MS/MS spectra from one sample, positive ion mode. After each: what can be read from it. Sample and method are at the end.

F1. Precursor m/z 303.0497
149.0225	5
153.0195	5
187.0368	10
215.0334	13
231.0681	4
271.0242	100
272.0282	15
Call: Best ion formula, uncertain: C15H11O7+. RT 3.7 min.
Peaks: m/z 215.0334 C12H7O4+ (loss of C3H4O3) | m/z 149.0225 C8H5O3+

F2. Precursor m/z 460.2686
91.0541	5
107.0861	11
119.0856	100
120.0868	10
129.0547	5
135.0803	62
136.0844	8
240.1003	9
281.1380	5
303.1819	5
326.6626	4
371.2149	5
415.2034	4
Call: Low-mass fragments fit 119.0856 C9H11+, 107.0861 C8H11+. Tentative formulas, best first: C26H38NO6+, score 0.18. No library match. RT 6.3 min.

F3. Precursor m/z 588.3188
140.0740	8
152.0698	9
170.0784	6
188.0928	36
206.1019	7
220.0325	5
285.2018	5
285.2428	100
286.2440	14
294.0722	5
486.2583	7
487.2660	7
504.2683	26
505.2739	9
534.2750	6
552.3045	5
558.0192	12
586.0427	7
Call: Best ion formula, uncertain: C25H51NO12P+. Class: Glycerophospholipids. RT 6.3 min.
Peaks: m/z 487.2660 C21H44O10P+ | m/z 285.2428 C17H33O3+ | m/z 206.1019 C8H16NO5+ | m/z 188.0928 C8H14NO4+ | m/z 152.0698 C8H10NO2+

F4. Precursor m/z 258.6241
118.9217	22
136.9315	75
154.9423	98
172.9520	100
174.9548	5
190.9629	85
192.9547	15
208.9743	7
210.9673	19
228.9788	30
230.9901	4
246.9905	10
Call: Reads as inorganic or metal-containing ion. RT 6.8 min.

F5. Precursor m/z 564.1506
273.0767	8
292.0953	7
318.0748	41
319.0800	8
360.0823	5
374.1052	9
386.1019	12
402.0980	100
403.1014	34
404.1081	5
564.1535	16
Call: Mass differences fit C6H10O5 to 402.0980. Tentative formulas, best first: C27H27NNaO11+, score 0.10. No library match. RT 4.0 min.

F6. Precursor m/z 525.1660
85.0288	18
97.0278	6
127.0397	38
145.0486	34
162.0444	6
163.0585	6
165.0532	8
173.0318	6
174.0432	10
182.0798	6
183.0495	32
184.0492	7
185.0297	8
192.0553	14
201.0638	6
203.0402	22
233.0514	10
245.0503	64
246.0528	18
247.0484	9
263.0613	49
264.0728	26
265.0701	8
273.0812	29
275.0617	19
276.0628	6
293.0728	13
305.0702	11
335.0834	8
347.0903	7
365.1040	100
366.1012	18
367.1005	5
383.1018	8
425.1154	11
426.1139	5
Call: Low-mass fragments fit 127.0397 C6H7O3+, 85.0288 C4H5O2+. No formula scored well. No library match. RT 0.3 min.

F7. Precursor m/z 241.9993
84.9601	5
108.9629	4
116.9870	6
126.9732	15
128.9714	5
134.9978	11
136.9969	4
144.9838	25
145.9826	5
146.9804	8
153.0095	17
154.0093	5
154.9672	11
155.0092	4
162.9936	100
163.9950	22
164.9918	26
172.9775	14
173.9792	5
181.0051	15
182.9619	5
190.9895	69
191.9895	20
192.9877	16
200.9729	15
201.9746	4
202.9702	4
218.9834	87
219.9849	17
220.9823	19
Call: Reads as inorganic or metal-containing ion. RT 0.2 min.

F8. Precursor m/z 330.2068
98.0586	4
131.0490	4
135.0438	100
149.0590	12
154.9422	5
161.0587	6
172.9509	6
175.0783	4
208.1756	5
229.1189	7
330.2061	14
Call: Tentative formulas, best first: C20H28NO3+, score 0.46. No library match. RT 7.0 min.

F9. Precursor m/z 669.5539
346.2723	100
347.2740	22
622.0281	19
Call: Best ion formula, uncertain: C40H74N2NaO4+. RT 7.7 min.
Peaks: m/z 346.2723 C20H37NNaO2+

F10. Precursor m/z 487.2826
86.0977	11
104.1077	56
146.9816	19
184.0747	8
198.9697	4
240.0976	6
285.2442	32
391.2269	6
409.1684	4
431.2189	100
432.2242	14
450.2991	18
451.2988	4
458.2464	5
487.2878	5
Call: Mass differences fit C4H8 to 431.2189. Low-mass fragments fit 104.1077 C5H14NO+. Often a marker: 104.1077 (choline); isomers are possible. No formula scored well. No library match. RT 6.4 min.

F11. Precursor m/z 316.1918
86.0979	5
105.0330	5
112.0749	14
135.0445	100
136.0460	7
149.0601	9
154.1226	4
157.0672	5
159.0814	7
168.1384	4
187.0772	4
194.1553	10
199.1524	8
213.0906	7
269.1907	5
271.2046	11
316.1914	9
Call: [M+H]+ of C19H25NO3, probably piperettine, O=C(CCCCC=Cc1ccc2c(c1)OCO2)N1CCCCC1. Class: Benzodioxoles. RT 6.7 min.
Peaks: m/z 316.1914 precursor | m/z 213.0906 C14H13O2+ | m/z 168.1384 C10H18NO+ from *CCCCC(=O)N1CCCCC1 | m/z 159.0814 C11H11O+ | m/z 154.1226 C9H16NO+ from *CCCC(=O)N1CCCCC1 | m/z 149.0601 C9H9O2+ from *C=Cc1ccc2c(c1)OCO2 | m/z 135.0445 C8H7O2+ | m/z 112.0749 C6H10NO+ from *C(=O)N1CCCCC1 | m/z 105.0330 C7H5O+
Candidates for C19H25NO3 [M+H]+, with the chance of each: 0.77 piperettine, O=C(CCCCC=Cc1ccc2c(c1)OCO2)N1CCCCC1 | 0.23 something else

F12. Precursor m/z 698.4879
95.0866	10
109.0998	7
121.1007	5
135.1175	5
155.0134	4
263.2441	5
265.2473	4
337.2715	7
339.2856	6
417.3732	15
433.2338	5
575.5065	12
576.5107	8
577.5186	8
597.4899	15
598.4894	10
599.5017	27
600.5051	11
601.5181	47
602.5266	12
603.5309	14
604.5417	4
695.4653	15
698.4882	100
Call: Low-mass fragments fit 135.1175 C10H15+, 121.1007 C9H13+. No formula scored well. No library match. RT 10.8 min.

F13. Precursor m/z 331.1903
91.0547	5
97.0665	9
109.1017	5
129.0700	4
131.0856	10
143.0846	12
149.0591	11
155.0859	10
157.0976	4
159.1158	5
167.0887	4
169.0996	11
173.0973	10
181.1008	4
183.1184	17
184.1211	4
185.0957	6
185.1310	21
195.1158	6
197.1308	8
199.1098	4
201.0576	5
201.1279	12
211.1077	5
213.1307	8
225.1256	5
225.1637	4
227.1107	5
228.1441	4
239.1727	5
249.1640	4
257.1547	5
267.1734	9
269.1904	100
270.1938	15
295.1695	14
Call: Mass differences fit 2 H2O to 295.1695. Low-mass fragments fit 155.0859 C12H11+, 131.0856 C10H11+. No formula scored well. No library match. RT 6.2 min.

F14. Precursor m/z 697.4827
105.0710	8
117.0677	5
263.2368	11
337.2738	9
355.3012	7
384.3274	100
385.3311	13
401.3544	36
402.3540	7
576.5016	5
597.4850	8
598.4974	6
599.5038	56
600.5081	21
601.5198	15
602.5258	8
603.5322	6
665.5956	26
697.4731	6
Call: Best ion formula, uncertain: C39H70O8P+. RT 9.6 min.

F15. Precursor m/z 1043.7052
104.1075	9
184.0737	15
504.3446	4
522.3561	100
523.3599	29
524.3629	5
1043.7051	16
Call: The ion is C52H105N2O14P2+. Some main peaks are unassigned, so the spectrum may be mixed. RT 7.2 min.

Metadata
Source given for the study: food metagenome
Acquired on: maXis
Preparation in this study: Standard ethanol extraction; C18 reversed-phase UHPLC; Bruker maXis Impact QTOF, positive polarity LC-MS/MS.
Method: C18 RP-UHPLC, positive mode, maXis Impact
Material: forbidden rice
Extract: ethanol
Title: GFOP - Food - Plate11 grain nut
